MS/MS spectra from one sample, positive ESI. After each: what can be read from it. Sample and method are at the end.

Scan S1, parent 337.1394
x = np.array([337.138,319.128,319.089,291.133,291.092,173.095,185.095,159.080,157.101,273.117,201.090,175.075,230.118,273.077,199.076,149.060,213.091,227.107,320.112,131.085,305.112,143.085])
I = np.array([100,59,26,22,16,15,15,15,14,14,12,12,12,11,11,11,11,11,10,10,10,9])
Precursor loses NH3 to 320.112. No formula scored well. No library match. Observed at 1.9 min.

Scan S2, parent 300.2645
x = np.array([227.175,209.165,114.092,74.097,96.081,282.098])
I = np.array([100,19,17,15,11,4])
Tentative composition C16H34N3O2+. Estimated probability 0.67. Observed at 2.0 min.
Peaks:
- 74.097 = C4H12N+
- 96.081 = C6H10N+
- 114.092 = C6H12NO+
- 227.175 = C12H23N2O2+ loss of C4H11N

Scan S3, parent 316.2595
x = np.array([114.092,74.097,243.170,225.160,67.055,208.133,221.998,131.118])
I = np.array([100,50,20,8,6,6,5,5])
Small ions: 114.092 C6H12NO+, 74.097 C4H12N+. Formula candidates: C16H34N3O3+, score 0.37. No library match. Observed at 2.0 min.

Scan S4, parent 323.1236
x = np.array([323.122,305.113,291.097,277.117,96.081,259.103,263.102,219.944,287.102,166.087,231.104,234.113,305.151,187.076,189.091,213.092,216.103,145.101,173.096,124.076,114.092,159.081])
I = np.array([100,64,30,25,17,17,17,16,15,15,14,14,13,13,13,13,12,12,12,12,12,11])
Precursor loses H2O to 305.113, CH4O to 291.097, 2 H2O to 287.102. Small ions: 173.096 C12H13O+, 166.087 C9H12NO2+, 124.076 C7H10NO+, 114.092 C6H12NO+, 96.081 C6H10N+. No formula scored well. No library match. Observed at 2.0 min.

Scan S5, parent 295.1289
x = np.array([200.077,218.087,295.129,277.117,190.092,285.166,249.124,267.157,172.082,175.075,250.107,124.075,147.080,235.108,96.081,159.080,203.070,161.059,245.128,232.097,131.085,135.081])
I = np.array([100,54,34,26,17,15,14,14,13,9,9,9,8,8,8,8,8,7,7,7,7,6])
The ion is C14H19N2O5+. A better scan would help confirm this. Much of the strong signal is not assigned to this ion. Observed at 2.0 min.

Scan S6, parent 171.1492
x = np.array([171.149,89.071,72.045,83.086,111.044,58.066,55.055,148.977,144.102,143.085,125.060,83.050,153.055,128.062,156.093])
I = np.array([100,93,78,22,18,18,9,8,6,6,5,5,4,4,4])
Ion C9H19N2O+, likely [M+H]+ of C9H18N2O; structure open. Estimated probability 0.87. Observed at 2.0 min.
Peaks:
- 55.055 = C4H7+
- 58.066 = C3H8N+
- 72.045 = C3H6NO+ loss of C6H13N
- 83.050 = C5H7O+ loss of C4H12N2
- 83.086 = C6H11+ loss of C3H8N2O
- 89.071 = C3H9N2O+ loss of C6H10
- 171.149 = C9H19N2O+ (precursor)
Candidates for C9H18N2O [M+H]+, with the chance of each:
- 3-Cyclohexyl-1,1-dimethylurea, CN(C)C(=O)NC1CCCCC1 0.13
- none of these 0.87

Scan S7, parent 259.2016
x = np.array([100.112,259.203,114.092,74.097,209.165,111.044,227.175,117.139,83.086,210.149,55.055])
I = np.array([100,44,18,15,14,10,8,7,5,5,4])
[M+H]+ of C13H26N2O3; best candidate, uncertain: 7-(6-aminohexylamino)-7-oxoheptanoic acid, NCCCCCCNC(=O)CCCCCC(=O)O. Likely class: Fatty Acyls. Estimated probability 0.61. Observed at 2.0 min.
Peaks:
- 55.055 = C4H7+
- 74.097 = C4H12N+
- 83.086 = C6H11+
- 100.112 = C6H14N+
- 111.044 = C6H7O2+
- 114.092 = C6H12NO+
- 117.139 = C6H17N2+
- 209.165 = C12H21N2O+ loss of CH6O2
- 210.149 = C12H20NO2+ loss of CH7NO
- 227.175 = C12H23N2O2+ loss of CH4O
- 259.203 = C13H27N2O3+ (precursor)
Candidates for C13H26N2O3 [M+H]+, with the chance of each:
- 7-(6-aminohexylamino)-7-oxoheptanoic acid, NCCCCCCNC(=O)CCCCCC(=O)O 0.61
- methyl 6-(6-aminohexylamino)-6-oxohexanoate, COC(=O)CCCCC(=O)NCCCCCCN 0.08
- none of these 0.31

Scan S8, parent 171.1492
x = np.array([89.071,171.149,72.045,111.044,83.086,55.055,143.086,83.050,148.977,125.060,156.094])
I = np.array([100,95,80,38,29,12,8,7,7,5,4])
[M+H]+ of C9H18N2O; best candidate, uncertain: 3-Cyclohexyl-1,1-dimethylurea, CN(C)C(=O)NC1CCCCC1. Estimated probability 0.63. Observed at 2.1 min.
Peaks:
- 55.055 = C4H7+
- 72.045 = C3H6NO+ loss of C6H13N
- 83.050 = C5H7O+ loss of C4H12N2
- 83.086 = C6H11+ loss of C3H8N2O
- 89.071 = C3H9N2O+ loss of C6H10
- 171.149 = C9H19N2O+ (precursor)
Candidates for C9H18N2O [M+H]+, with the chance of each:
- 3-Cyclohexyl-1,1-dimethylurea, CN(C)C(=O)NC1CCCCC1 0.63
- none of these 0.37

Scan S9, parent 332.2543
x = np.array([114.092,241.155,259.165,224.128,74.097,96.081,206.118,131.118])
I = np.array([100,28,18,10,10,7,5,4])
Tentative composition C16H34N3O4+. Estimated probability 0.57. Observed at 2.1 min.
Peaks:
- 74.097 = C4H12N+
- 96.081 = C6H10N+
- 114.092 = C6H12NO+
- 131.118 = C6H15N2O+
- 259.165 = C12H23N2O4+ loss of C4H11N

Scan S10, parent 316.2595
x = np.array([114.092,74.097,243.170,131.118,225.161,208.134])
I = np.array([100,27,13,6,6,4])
Tentative composition C16H34N3O3+. This ion alone may not settle the call. Estimated probability 0.59. Observed at 2.1 min.
Peaks:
- 74.097 = C4H12N+
- 114.092 = C6H12NO+
- 131.118 = C6H15N2O+
- 243.170 = C12H23N2O3+ loss of C4H11N

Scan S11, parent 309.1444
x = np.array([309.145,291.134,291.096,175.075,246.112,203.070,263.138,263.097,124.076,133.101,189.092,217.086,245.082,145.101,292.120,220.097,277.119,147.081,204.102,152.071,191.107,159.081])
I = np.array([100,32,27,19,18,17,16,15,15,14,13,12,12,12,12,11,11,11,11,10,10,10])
Tentative composition C15H21N2O5+. Estimated probability 0.88. Observed at 2.2 min.
Peaks:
- 124.076 = C7H10NO+
- 133.101 = C10H13+
- 145.101 = C11H13+
- 147.081 = C10H11O+
- 152.071 = C8H10NO2+
- 159.081 = C11H11O+
- 175.075 = C11H11O2+
- 189.092 = C12H13O2+
- 191.107 = C12H15O2+
- 203.070 = C12H11O3+
- 204.102 = C12H14NO2+
- 217.086 = C13H13O3+ loss of C2H8N2O2
- 220.097 = C12H14NO3+ loss of C3H7NO2
- 245.082 = C14H13O4+ loss of CH8N2O
- 277.119 = C14H17N2O4+ loss of CH4O
- 291.134 = C15H19N2O4+ loss of H2O
- 309.145 = C15H21N2O5+ (precursor)

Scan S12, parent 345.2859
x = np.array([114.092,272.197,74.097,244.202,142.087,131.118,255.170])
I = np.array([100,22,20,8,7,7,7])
Small ions: 142.087 C7H12NO2+, 131.118 C6H15N2O+, 114.092 C6H12NO+, 74.097 C4H12N+. Formula candidates: C17H37N4O3+, score 0.42. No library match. Observed at 2.2 min.

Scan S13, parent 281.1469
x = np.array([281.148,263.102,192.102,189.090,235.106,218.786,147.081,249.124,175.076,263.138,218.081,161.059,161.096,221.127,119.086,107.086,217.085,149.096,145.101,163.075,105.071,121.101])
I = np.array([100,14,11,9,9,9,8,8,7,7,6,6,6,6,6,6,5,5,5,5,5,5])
Ion C12H22N2NaO4+, likely [M+Na]+ of C12H22N2O4; structure open. A better scan would help confirm this. Estimated probability 0.72. Observed at 2.2 min.
Peaks:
- 105.071 = C8H9+
- 107.086 = C8H11+
- 119.086 = C9H11+
- 121.101 = C9H13+
- 147.081 = C10H11O+
- 149.096 = C10H13O+
- 161.059 = C10H9O2+
- 161.096 = C11H13O+
- 163.075 = C10H11O2+
- 175.076 = C11H11O2+
- 192.102 = C11H14NO2+ loss of CH8NNaO2
- 221.127 = C10H18N2NaO2+ loss of C2H4O2
- 235.106 = C10H16N2NaO3+ loss of C2H6O
- 263.138 = C12H20N2NaO3+ loss of H2O
- 281.148 = C12H22N2NaO4+ (precursor)

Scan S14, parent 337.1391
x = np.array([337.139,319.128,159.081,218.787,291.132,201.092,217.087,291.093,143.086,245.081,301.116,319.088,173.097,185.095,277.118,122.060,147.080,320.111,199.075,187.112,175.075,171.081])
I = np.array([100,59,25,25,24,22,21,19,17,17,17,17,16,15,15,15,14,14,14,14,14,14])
Tentative composition C16H21N2O6+. A better scan would help confirm this. Estimated probability 0.84. Observed at 2.2 min.
Peaks:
- 122.060 = C7H8NO+
- 143.086 = C11H11+
- 147.080 = C10H11O+
- 159.081 = C11H11O+
- 171.081 = C12H11O+
- 173.097 = C12H13O+
- 175.075 = C11H11O2+
- 187.112 = C13H15O+
- 201.092 = C13H13O2+
- 217.087 = C13H13O3+
- 245.081 = C14H13O4+ loss of C2H8N2O2
- 277.118 = C14H17N2O4+ loss of C2H4O2
- 337.139 = C16H21N2O6+ (precursor)

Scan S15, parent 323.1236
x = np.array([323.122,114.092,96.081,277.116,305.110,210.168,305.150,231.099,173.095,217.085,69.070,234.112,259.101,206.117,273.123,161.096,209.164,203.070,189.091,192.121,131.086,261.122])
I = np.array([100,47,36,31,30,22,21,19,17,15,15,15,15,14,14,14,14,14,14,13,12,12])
Small ions: 161.096 C11H13O+, 131.086 C10H11+, 114.092 C6H12NO+, 96.081 C6H10N+, 69.070 C5H9+. No formula scored well. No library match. Observed at 2.3 min.

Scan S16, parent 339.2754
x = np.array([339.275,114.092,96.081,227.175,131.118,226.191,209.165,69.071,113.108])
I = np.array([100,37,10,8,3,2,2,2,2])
Tentative composition C18H35N4O2+. Estimated probability 0.89. Observed at 2.3 min.
Peaks:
- 69.071 = C5H9+
- 96.081 = C6H10N+
- 113.108 = C6H13N2+
- 114.092 = C6H12NO+
- 131.118 = C6H15N2O+
- 209.165 = C12H21N2O+
- 226.191 = C12H24N3O+
- 227.175 = C12H23N2O2+
- 339.275 = C18H35N4O2+ (precursor)

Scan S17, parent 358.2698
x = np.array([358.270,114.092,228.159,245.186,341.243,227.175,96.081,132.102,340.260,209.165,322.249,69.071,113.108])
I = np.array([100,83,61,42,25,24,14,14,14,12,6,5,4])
[M+H]+ of C18H35N3O4, probably 6-[6-(6-aminohexanoylamino)hexanoylamino]hexanoic acid, NCCCCCC(=O)NCCCCCC(=O)NCCCCCC(=O)O. Estimated probability 0.71. Observed at 2.3 min.
Peaks:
- 69.071 = C5H9+
- 96.081 = C6H10N+
- 113.108 = C6H13N2+
- 114.092 = C6H12NO+ (piece *C(=O)CCCCCN)
- 132.102 = C6H14NO2+ (piece *NCCCCCC(=O)O)
- 209.165 = C12H21N2O+
- 227.175 = C12H23N2O2+ (piece *C(=O)CCCCCNC(=O)CCCCCN)
- 228.159 = C12H22NO3+ (piece *CCCCCC(=O)NCCCCCC(=O)O)
- 245.186 = C12H25N2O3+ (piece *NCCCCCC(=O)NCCCCCC(=O)O)
- 322.249 = C18H32N3O2+ loss of 2 H2O
- 340.260 = C18H34N3O3+ loss of H2O
- 341.243 = C18H33N2O4+ loss of NH3
- 358.270 = C18H36N3O4+ (precursor)
Candidates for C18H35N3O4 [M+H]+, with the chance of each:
- 6-[6-(6-aminohexanoylamino)hexanoylamino]hexanoic acid, NCCCCCC(=O)NCCCCCC(=O)NCCCCCC(=O)O 0.71
- none of these 0.29

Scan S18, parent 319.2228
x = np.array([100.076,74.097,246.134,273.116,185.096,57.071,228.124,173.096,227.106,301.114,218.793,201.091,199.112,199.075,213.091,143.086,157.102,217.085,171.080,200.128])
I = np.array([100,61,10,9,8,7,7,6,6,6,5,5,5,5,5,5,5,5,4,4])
Formula candidates: C15H31N2O5+, score 0.52. If right, neutral C15H30N2O5, [M+H]+. If C15H31N2O5+: main product ions: 246.134 C11H20NO5+, 200.128 C10H18NO3+, 173.096 C12H13O+, 171.080 C12H11O+, 157.102 C12H13+, 143.086 C11H11+, 100.076 C5H10NO+, 74.097 C4H12N+, 57.071 C4H9+. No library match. Observed at 2.4 min.

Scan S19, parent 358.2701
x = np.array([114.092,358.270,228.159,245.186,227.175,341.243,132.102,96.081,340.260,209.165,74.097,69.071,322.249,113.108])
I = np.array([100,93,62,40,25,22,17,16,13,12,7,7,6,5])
[M+H]+ of C18H35N3O4, probably 6-[6-(6-aminohexanoylamino)hexanoylamino]hexanoic acid, NCCCCCC(=O)NCCCCCC(=O)NCCCCCC(=O)O. Estimated probability 0.71. Observed at 2.4 min.
Peaks:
- 69.071 = C5H9+
- 74.097 = C4H12N+ (piece *CCCCN)
- 96.081 = C6H10N+
- 113.108 = C6H13N2+
- 114.092 = C6H12NO+ (piece *C(=O)CCCCCN)
- 132.102 = C6H14NO2+ (piece *NCCCCCC(=O)O)
- 209.165 = C12H21N2O+
- 227.175 = C12H23N2O2+ (piece *C(=O)CCCCCNC(=O)CCCCCN)
- 228.159 = C12H22NO3+ (piece *CCCCCC(=O)NCCCCCC(=O)O)
- 245.186 = C12H25N2O3+ (piece *NCCCCCC(=O)NCCCCCC(=O)O)
- 322.249 = C18H32N3O2+ loss of 2 H2O
- 340.260 = C18H34N3O3+ loss of H2O
- 358.270 = C18H36N3O4+ (precursor)
Candidates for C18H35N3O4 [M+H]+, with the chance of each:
- 6-[6-(6-aminohexanoylamino)hexanoylamino]hexanoic acid, NCCCCCC(=O)NCCCCCC(=O)NCCCCCC(=O)O 0.71
- none of these 0.29

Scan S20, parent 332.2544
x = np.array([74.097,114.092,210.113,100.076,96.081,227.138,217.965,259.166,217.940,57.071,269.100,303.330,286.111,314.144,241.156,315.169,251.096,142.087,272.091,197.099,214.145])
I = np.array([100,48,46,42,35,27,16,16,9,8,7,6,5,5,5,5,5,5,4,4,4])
Tentative composition C16H34N3O4+. This ion alone may not settle the call. Estimated probability 0.69. Observed at 2.4 min.
Peaks:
- 57.071 = C4H9+
- 74.097 = C4H12N+
- 96.081 = C6H10N+
- 100.076 = C5H10NO+
- 114.092 = C6H12NO+
- 142.087 = C7H12NO2+
- 214.145 = C11H20NO3+
- 259.166 = C12H23N2O4+ loss of C4H11N

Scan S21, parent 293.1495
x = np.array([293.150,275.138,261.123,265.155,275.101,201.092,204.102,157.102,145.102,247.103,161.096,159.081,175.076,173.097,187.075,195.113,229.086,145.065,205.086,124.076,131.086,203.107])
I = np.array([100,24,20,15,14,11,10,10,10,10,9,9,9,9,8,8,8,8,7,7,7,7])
Tentative composition C15H21N2O4+. Estimated probability 0.81. Observed at 2.4 min.
Peaks:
- 124.076 = C7H10NO+
- 131.086 = C10H11+
- 145.065 = C10H9O+
- 145.102 = C11H13+
- 157.102 = C12H13+
- 159.081 = C11H11O+
- 161.096 = C11H13O+
- 173.097 = C12H13O+
- 175.076 = C11H11O2+
- 187.075 = C12H11O2+
- 195.113 = C10H15N2O2+ loss of C5H6O2
- 201.092 = C13H13O2+ loss of C2H8N2O2
- 203.107 = C13H15O2+ loss of C2H6N2O2
- 204.102 = C12H14NO2+ loss of C3H7NO2
- 205.086 = C12H13O3+ loss of C3H8N2O
- 229.086 = C14H13O3+ loss of CH8N2O
- 261.123 = C14H17N2O3+ loss of CH4O
- 265.155 = C14H21N2O3+ loss of CO
- 293.150 = C15H21N2O4+ (precursor)

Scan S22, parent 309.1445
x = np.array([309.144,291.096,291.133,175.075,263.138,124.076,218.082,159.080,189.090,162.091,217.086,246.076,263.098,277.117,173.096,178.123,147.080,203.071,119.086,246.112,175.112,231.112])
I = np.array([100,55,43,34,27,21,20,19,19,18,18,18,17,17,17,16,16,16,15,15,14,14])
Tentative composition C15H21N2O5+. Estimated probability 0.72. Observed at 2.4 min.
Peaks:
- 119.086 = C9H11+
- 124.076 = C7H10NO+
- 147.080 = C10H11O+
- 159.080 = C11H11O+
- 162.091 = C10H12NO+
- 173.096 = C12H13O+
- 175.075 = C11H11O2+
- 175.112 = C12H15O+
- 178.123 = C11H16NO+
- 203.071 = C12H11O3+
- 217.086 = C13H13O3+ loss of C2H8N2O2
- 218.082 = C12H12NO3+ loss of C3H9NO2
- 246.076 = C13H12NO4+ loss of C2H9NO
- 309.144 = C15H21N2O5+ (precursor)

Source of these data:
Source given for the study: environmental samples
MS platform: Q Exactive HF
Preparation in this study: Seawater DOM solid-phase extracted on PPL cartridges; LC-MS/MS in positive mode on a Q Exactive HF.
Extract: PPL solid-phase extraction
Method: LC-MS/MS positive mode, Q Exactive HF
Setting: incubation experiment E1
Material: seawater dissolved organic matter
Title: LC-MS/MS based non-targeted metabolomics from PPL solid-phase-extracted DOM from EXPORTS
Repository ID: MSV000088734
